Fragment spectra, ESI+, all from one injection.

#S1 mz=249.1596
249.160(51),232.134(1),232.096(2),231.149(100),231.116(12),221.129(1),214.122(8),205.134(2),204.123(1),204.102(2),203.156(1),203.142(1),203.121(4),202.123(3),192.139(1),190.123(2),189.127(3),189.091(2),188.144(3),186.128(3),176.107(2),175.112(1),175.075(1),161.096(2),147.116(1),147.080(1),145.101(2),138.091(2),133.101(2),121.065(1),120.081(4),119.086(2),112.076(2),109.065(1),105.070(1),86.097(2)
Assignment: Ion C14H21N2O2+, likely [M+H]+ of C14H20N2O2; structure open. RT 2.4 min.
Fragment ions: 120.081 = C8H10N+; 214.122 = C14H16NO+; 231.149 = C14H19N2O+; 249.160 = precursor

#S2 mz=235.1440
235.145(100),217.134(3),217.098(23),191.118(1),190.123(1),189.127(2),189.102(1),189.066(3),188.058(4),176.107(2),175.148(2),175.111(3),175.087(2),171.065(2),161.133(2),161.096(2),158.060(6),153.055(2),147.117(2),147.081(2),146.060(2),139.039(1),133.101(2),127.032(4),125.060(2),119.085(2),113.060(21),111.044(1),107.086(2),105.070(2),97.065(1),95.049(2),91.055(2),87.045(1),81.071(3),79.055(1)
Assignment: Tentative composition C13H19N2O2+. RT 2.5 min.

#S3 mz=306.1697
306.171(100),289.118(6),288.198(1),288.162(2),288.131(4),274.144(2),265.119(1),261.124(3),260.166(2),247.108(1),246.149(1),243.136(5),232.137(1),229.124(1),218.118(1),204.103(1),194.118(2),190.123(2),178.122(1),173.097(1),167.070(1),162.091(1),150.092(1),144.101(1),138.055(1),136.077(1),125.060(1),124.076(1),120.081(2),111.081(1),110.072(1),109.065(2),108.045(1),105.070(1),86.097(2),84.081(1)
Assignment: Tentative composition C17H24NO4+. RT 2.2 min.
Fragment ions: 84.081 = C5H10N+; 86.097 = C5H12N+; 105.070 = C8H9+; 108.045 = C6H6NO+; 109.065 = C7H9O+; 111.081 = C7H11O+; 120.081 = C8H10N+; 124.076 = C7H10NO+; 125.060 = C7H9O2+; 136.077 = C8H10NO+; 138.055 = C7H8NO2+; 144.101 = C7H14NO2+; 150.092 = C9H12NO+; 162.091 = C10H12NO+; 167.070 = C9H11O3+; 173.097 = C12H13O+; 178.122 = C11H16NO+; 190.123 = C12H16NO+; 194.118 = C11H16NO2+; 204.103 = C12H14NO2+; 218.118 = C13H16NO2+; 229.124 = C15H17O2+; 246.149 = C15H20NO2+; 260.166 = C16H22NO2+; 274.144 = C16H20NO3+; 306.171 = precursor

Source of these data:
Source given for the study: environmental samples
Instrument: Q Exactive
Preparation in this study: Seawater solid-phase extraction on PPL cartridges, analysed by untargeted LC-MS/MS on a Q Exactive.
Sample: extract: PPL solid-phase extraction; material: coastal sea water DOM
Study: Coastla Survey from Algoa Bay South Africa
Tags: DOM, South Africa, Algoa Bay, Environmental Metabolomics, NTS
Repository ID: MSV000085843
